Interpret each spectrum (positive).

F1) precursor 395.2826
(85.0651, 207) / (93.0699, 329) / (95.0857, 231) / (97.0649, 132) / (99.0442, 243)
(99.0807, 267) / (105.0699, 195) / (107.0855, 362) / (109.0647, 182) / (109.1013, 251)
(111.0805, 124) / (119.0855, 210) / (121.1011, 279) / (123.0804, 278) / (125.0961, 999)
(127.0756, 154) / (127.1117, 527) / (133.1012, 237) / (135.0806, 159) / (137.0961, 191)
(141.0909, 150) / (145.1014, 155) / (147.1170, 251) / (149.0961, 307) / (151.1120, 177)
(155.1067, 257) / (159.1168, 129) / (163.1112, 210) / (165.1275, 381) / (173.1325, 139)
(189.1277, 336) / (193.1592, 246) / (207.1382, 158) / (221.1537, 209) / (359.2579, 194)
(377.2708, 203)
Tentative formulas, best first: C22H40N2O2P+, score 0.28. Small ions: 173.1325 C13H17+, 165.1275 C11H17O+, 159.1168 C12H15+, 155.1067 C9H15O2+, 151.1120 C10H15O+, 149.0961 C10H13O+, 147.1170 C11H15+, 145.1014 C11H13+, 141.0909 C8H13O2+, 137.0961 C9H13O+, 135.0806 C9H11O+, 133.1012 C10H13+, 127.1117 C8H15O+, 127.0756 C7H11O2+, 125.0961 C8H13O+, 123.0804 C8H11O+, 121.1011 C9H13+, 119.0855 C9H11+, 111.0805 C7H11O+, 109.1013 C8H13+, 109.0647 C7H9O+, 107.0855 C8H11+, 105.0699 C8H9+, 99.0807 C6H11O+, 99.0442 C5H7O2+, 97.0649 C6H9O+, 95.0857 C7H11+, 93.0699 C7H9+, 85.0651 C5H9O+. RT 4.5 min.

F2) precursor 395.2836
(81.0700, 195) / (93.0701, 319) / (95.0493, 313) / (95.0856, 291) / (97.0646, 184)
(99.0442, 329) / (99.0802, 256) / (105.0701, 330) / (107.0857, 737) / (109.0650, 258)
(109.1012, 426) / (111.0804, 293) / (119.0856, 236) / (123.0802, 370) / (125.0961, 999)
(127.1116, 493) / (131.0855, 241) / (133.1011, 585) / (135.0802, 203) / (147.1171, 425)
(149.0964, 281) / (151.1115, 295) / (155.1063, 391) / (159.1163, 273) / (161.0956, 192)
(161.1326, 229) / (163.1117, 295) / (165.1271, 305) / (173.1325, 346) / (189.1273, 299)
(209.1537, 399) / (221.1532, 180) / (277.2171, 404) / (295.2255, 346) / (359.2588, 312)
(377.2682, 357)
Small ions: 173.1325 C13H17+, 165.1271 C11H17O+, 163.1117 C11H15O+, 161.1326 C12H17+, 159.1163 C12H15+, 155.1063 C9H15O2+, 151.1115 C10H15O+, 149.0964 C10H13O+, 147.1171 C11H15+, 135.0802 C9H11O+, 133.1011 C10H13+, 131.0855 C10H11+, 127.1116 C8H15O+, 125.0961 C8H13O+, 123.0802 C8H11O+, 119.0856 C9H11+, 111.0804 C7H11O+, 109.1012 C8H13+, 109.0650 C7H9O+, 107.0857 C8H11+, 105.0701 C8H9+, 99.0802 C6H11O+, 99.0442 C5H7O2+, 97.0646 C6H9O+, 95.0856 C7H11+, 95.0493 C6H7O+, 93.0701 C7H9+, 81.0700 C6H9+. RT 4.6 min.

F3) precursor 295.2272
(79.0545, 185) C6H7+ / (81.0701, 326) C6H9+ / (83.0860, 120) C6H11+ / (91.0542, 151) C7H7+ / (93.0700, 269) C7H9+
(95.0495, 138) C6H7O+ / (95.0857, 342) C7H11+ / (97.0649, 120) C6H9O+ / (99.0442, 163) C5H7O2+ / (99.0805, 176) C6H11O+
(105.0698, 159) C8H9+ / (107.0855, 333) C8H11+ / (109.0648, 117) C7H9O+ / (109.1012, 231) C8H13+ / (111.0805, 240) C7H11O+
(119.0857, 141) C9H11+ / (121.1010, 266) C9H13+ / (123.0806, 270) C8H11O+ / (125.0962, 219) C8H13O+ / (127.0752, 138) C7H11O2+
(127.1118, 165) C8H15O+ / (133.1011, 246) C10H13+ / (135.0801, 128) C9H11O+ / (135.1168, 149) C10H15+ / (137.0962, 168) C9H13O+
(147.1167, 122) C11H15+ / (149.1326, 160) C11H17+ / (151.1121, 119) C10H15O+ / (161.1328, 104) C12H17+ / (165.1271, 121) C11H17O+
(171.1178, 111) / (173.1332, 156) / (209.1171, 117) C12H17O3+ (C6H14 lost) / (211.0753, 999) / (277.2165, 343) C18H29O2+ (H2O lost)
(295.2268, 153) C18H31O3+ precursor
Likely formula C18H30O3 ([M+H]+, ion C18H31O3+). Confidence 0.94. RT 4.6 min.

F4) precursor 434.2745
(79.0545, 44) C6H7+ / (81.0700, 60) C6H9+ / (83.0856, 77) C6H11+ / (95.0855, 46) C7H11+ / (97.1012, 366) C7H13+
(107.0857, 103) C8H11+ / (109.1013, 513) C8H13+ / (119.0855, 70) C9H11+ / (125.0961, 519) C8H13O+ / (153.0916, 43) C9H13O2+
(155.1063, 61) C9H15O2+ / (171.1017, 98) C9H15O3+ / (173.1173, 126) C9H17O3+ / (189.1122, 399) C9H17O4+ / (227.1279, 999) C12H19O4+
(229.1433, 311) C12H21O4+ / (245.1391, 279) C12H21O5+ / (399.2373, 672) C21H35O7+ (H2O + NH3 lost)
Tentative composition C21H40NO8+. RT 4.7 min.

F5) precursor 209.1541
(79.0543, 34) C6H7+ / (81.0698, 42) C6H9+ / (85.0651, 37) C5H9O+ / (91.0541, 33) C7H7+ / (93.0700, 80) C7H9+
(95.0493, 32) C6H7O+ / (95.0853, 63) C7H11+ / (99.0439, 63) C5H7O2+ / (105.0694, 45) C8H9+ / (107.0855, 80) C8H11+
(109.0654, 34) C7H9O+ / (109.1017, 30) C8H13+ / (111.0807, 36) C7H11O+ (C6H10O lost) / (119.0857, 39) C9H11+ (C4H10O2 lost) / (121.0647, 86) C8H9O+ (C5H12O lost)
(121.1011, 50) C9H13+ (C4H8O2 lost) / (123.0440, 68) C7H7O2+ (C6H14 lost) / (123.0804, 171) C8H11O+ (C5H10O lost) / (125.0960, 46) C8H13O+ (C5H8O lost) / (131.0859, 43) C10H11+ (C3H10O2 lost)
(133.1011, 92) C10H13+ (C3H8O2 lost) / (135.0799, 43) C9H11O+ (C4H10O lost) / (135.1167, 45) C10H15+ (C3H6O2 lost) / (149.0598, 84) / (149.0959, 78) C10H13O+ (C3H8O lost)
(149.1323, 57) C11H17+ (C2H4O2 lost) / (151.0754, 35) C9H11O2+ (C4H10 lost) / (151.1118, 118) C10H15O+ (C3H6O lost) / (153.0914, 41) C9H13O2+ (C4H8 lost) / (163.1116, 31) C11H15O+ (C2H6O lost)
(173.1327, 43) C13H17+ (2 H2O lost) / (177.0545, 97) / (191.0696, 32) / (191.1066, 38) / (191.1436, 66) C13H19O+ (H2O lost)
(209.1537, 999) C13H21O2+ precursor
Likely formula C13H20O2 ([M+H]+, ion C13H21O2+). Confidence 0.76. RT 4.8 min.

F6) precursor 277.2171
(79.0544, 84) C6H7+ / (81.0702, 221) C6H9+ / (91.0541, 65) C7H7+ / (93.0700, 347) C7H9+ / (95.0856, 278) C7H11+
(99.0440, 179) C5H7O2+ / (99.0806, 102) C6H11O+ / (105.0699, 100) C8H9+ / (107.0855, 372) C8H11+ / (109.0649, 78) C7H9O+
(109.1013, 161) C8H13+ / (111.0804, 67) C7H11O+ / (119.0857, 132) C9H11+ / (121.1012, 316) C9H13+ / (123.0805, 189) C8H11O+
(123.1170, 80) C9H15+ / (125.0961, 999) C8H13O+ / (131.0857, 61) C10H11+ / (133.1012, 165) C10H13+ / (135.0804, 62) C9H11O+
(135.1168, 325) C10H15+ / (137.0960, 113) C9H13O+ / (145.1007, 132) C11H13+ / (147.1169, 122) C11H15+ / (149.1327, 314) C11H17+
(159.1171, 81) C12H15+ / (161.1321, 78) C12H17+ / (171.1169, 72) / (173.1324, 67) C13H17+ / (177.1636, 59) C13H21+
(199.1480, 78) C15H19+ (C3H10O2 lost) / (201.1635, 173) C15H21+ (C3H8O2 lost) / (235.1705, 59) / (241.1948, 88) C18H25+ (2 H2O lost) / (259.2062, 108) C18H27O+ (H2O lost)
(277.2165, 350) C18H29O2+ precursor
Ion formula C18H29O2+; adduct and structure open. This scan alone may not settle the call. Confidence 0.95. RT 4.8 min.

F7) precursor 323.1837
(81.0701, 127) C6H9+ / (85.0647, 43) C5H9O+ / (91.0546, 43) C7H7+ / (93.0698, 84) C7H9+ / (95.0856, 101) C7H11+
(97.0650, 36) C6H9O+ / (99.0440, 55) C5H7O2+ / (105.0702, 86) C8H9+ / (107.0856, 70) C8H11+ / (109.0647, 116) C7H9O+
(109.1009, 64) C8H13+ / (111.0804, 61) C7H11O+ / (119.0852, 61) C9H11+ / (121.1011, 88) C9H13+ / (123.0799, 57) C8H11O+
(133.1009, 74) C10H13+ / (135.1166, 38) C10H15+ / (147.1171, 66) C11H15+ / (149.0951, 44) C10H13O+ / (149.1328, 46) C11H17+
(151.1115, 64) C10H15O+ / (153.0911, 71) C9H13O2+ / (161.0936, 38) C9H14NaO+ / (161.1326, 47) C12H17+ / (165.1271, 43) C11H17O+
(179.1078, 44) / (195.1001, 45) C9H16NaO3+ / (277.2164, 42) / (305.2113, 85) / (323.1829, 999) C16H28NaO5+ precursor
Tentative composition C16H28NaO5+. Another ion of the same compound would help confirm this. Confidence 0.70. RT 5.0 min.

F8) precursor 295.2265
(79.0544, 145) C6H7+ / (81.0701, 433) C6H9+ / (83.0493, 97) C5H7O+ / (83.0856, 186) C6H11+ / (91.0542, 213) C7H7+
(93.0699, 460) C7H9+ / (95.0491, 200) C6H7O+ / (95.0856, 448) C7H11+ / (97.0647, 126) C6H9O+ / (97.1014, 141) C7H13+
(99.0807, 96) C6H11O+ / (105.0700, 218) C8H9+ / (107.0857, 308) C8H11+ / (109.0651, 82) C7H9O+ / (109.1014, 152) C8H13+
(119.0855, 295) C9H11+ / (121.0645, 91) C8H9O+ / (121.1014, 227) C9H13+ / (123.0804, 166) C8H11O+ / (123.1167, 94) C9H15+
(133.1010, 292) C10H13+ / (135.0807, 102) C9H11O+ / (135.1170, 188) C10H15+ / (137.0965, 169) C9H13O+ / (141.1275, 287) C9H17O+
(149.0962, 90) C10H13O+ / (151.1119, 208) C10H15O+ / (159.1169, 90) C12H15+ / (161.1325, 120) C12H17+ / (193.1587, 127) C13H21O+
(217.1940, 98) / (239.0703, 999) / (249.2200, 138) / (259.2053, 88) C18H27O+ (2 H2O lost) / (277.2164, 492) C18H29O2+ (H2O lost)
(295.2260, 375) C18H31O3+ precursor
Ion formula C18H31O3+; adduct and structure open. Confidence 1.00. RT 5.4 min.

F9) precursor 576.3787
(79.0545, 61) C6H7+ / (81.0701, 174) C6H9+ / (83.0495, 77) C5H7O+ / (83.0857, 195) C6H11+ / (93.0700, 114) C7H9+
(95.0855, 138) C7H11+ / (97.1013, 748) C7H13+ / (107.0854, 248) C8H11+ / (109.1013, 663) C8H13+ / (119.0853, 85) C9H11+
(123.0809, 57) C8H11O+ / (125.0961, 999) C8H13O+ / (135.0801, 98) C9H11O+ / (143.1066, 111) C8H15O2+ / (144.1401, 52)
(153.0912, 122) C9H13O2+ / (155.1063, 88) C9H15O2+ / (171.1011, 125) C9H15O3+ / (173.1176, 171) C9H17O3+ / (189.1123, 684) C9H17O4+
(227.1278, 762) C12H19O4+ / (229.1436, 265) C12H21O4+ / (245.1384, 164) C12H21O5+ / (351.7032, 81) / (353.2305, 127)
(369.2282, 538) / (371.2437, 219) / (387.2376, 191) / (399.2371, 510) / (523.3285, 156) C26H51O8S+ (2 H2O + NH3 lost)
(541.3377, 506)
Tentative composition C26H58NO10S+. This scan alone may not settle the call. Confidence 0.55. RT 5.5 min.
Ranked candidates for C26H54O10S [M+NH4]+: CCCCCCCCCCCCCCOCCOCCOCCOCCOCCOCCOS(=O)(=O)O 0.24; none of these 0.76

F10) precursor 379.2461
(79.0543, 48) C6H7+ / (81.0699, 106) C6H9+ / (93.0700, 79) C7H9+ / (93.9120, 47) / (95.0856, 75) C7H11+
(101.0933, 49) / (103.0871, 48) / (107.0854, 128) C8H11+ / (109.0655, 63) C7H9O+ / (109.1013, 82) C8H13+
(119.0853, 131) C9H11+ / (121.1010, 87) C9H13+ / (124.0423, 50) / (125.0961, 171) C8H13O+ / (127.0753, 63) C7H11O2+
(147.1172, 60) C11H15+ / (149.0965, 65) C10H13O+ / (149.1311, 56) / (153.0909, 58) C9H13O2+ / (159.1166, 83) C12H15+
(173.1323, 52) C13H17+ / (232.1987, 55) / (379.2453, 999) C20H36NaO5+ precursor
Likely formula C20H36O5 ([M+Na]+, ion C20H36NaO5+). Another ion of the same compound would help confirm this. Confidence 0.70. RT 5.5 min.

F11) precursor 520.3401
(86.0966, 159) C5H12N+ / (124.9997, 69) C2H6O4P+ / (184.0734, 999) C5H15NO4P+
Probably LPC 18:2, C26H50NO7P, as [M+H]+. Confidence 0.83. RT 5.5 min.

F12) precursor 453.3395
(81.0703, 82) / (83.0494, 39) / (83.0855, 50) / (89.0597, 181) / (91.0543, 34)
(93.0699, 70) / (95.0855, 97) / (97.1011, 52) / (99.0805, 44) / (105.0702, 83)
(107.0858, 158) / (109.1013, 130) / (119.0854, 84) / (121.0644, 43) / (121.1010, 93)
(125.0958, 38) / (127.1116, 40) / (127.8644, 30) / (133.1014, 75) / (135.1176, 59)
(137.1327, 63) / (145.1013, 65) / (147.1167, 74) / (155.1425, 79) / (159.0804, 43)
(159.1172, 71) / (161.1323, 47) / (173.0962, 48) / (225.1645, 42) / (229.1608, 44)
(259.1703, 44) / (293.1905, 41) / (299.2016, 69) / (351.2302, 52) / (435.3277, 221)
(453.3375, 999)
Tentative formulas, best first: C27H49O3S+, score 0.77. If C27H49O3S+: assigned ions: 435.3277 C27H47O2S+, 225.1645 C17H21+, 173.0962 C12H13O+, 161.1323 C12H17+, 159.1172 C12H15+, 159.0804 C11H11O+, 155.1425 C10H19O+, 147.1167 C11H15+, 145.1013 C11H13+, 137.1327 C10H17+, 135.1176 C10H15+, 133.1014 C10H13+, 127.1116 C8H15O+, 125.0958 C8H13O+, 121.1010 C9H13+, 121.0644 C8H9O+, 119.0854 C9H11+, 109.1013 C8H13+, 107.0858 C8H11+, 105.0702 C8H9+, 99.0805 C6H11O+, 97.1011 C7H13+, 95.0855 C7H11+, 93.0699 C7H9+, 91.0543 C7H7+, 83.0855 C6H11+, 83.0494 C5H7O+, 81.0703 C6H9+. RT 5.5 min.

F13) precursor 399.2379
(79.0543, 62) C6H7+ / (81.0701, 223) C6H9+ / (83.0500, 54) C5H7O+ / (83.0859, 259) C6H11+ / (83.0900, 51)
(91.0542, 48) C7H7+ / (93.0701, 81) C7H9+ / (95.0854, 71) C7H11+ / (97.1012, 677) C7H13+ / (107.0855, 209) C8H11+
(109.1012, 999) C8H13+ / (111.0807, 69) C7H11O+ / (119.0857, 102) C9H11+ / (125.0961, 768) C8H13O+ / (135.0804, 108) C9H11O+
(137.0966, 63) C9H13O+ / (153.0907, 64) C9H13O2+ / (155.1063, 89) C9H15O2+ / (171.1007, 114) C9H15O3+ / (173.1173, 215) C9H17O3+
(189.1123, 416) C9H17O4+ / (227.1275, 354) C12H19O4+ / (249.9698, 58) / (330.0463, 63) / (392.0385, 63)
(399.2379, 884) C21H35O7+ precursor
Likely formula C21H34O7 ([M+H]+, ion C21H35O7+). Confidence 0.74. RT 5.6 min.

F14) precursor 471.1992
(81.0699, 82) C6H9+ / (83.0495, 67) C5H7O+ / (95.0854, 84) C7H11+ / (105.0696, 73) C8H9+ / (107.0861, 84) C8H11+
(121.1015, 110) C9H13+ / (133.1011, 68) C10H13+ / (145.9064, 67) / (187.1488, 67) C14H19+ / (226.7880, 57)
(471.1977, 999) C24H32NaO8+ precursor
Tentative composition C24H32NaO8+. Confidence 0.68. RT 6.0 min.

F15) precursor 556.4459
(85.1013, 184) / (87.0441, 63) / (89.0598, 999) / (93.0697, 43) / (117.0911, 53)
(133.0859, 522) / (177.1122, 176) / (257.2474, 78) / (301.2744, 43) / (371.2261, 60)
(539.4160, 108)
Small ions: 133.0859 C6H13O3+, 117.0911 C6H13O2+, 89.0598 C4H9O2+, 87.0441 C4H7O2+, 85.1013 C6H13+. Often a marker: 133.0859 (polyethylene glycol unit), 89.0598 (polyethylene glycol unit); isomers are possible. RT 6.2 min.

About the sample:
Source given for the study: Homo sapiens
Acquired on: Q Exactive
Extract: ethanol
Material: surface swab
Setting: house
Project: Homechem LCMS data
MassIVE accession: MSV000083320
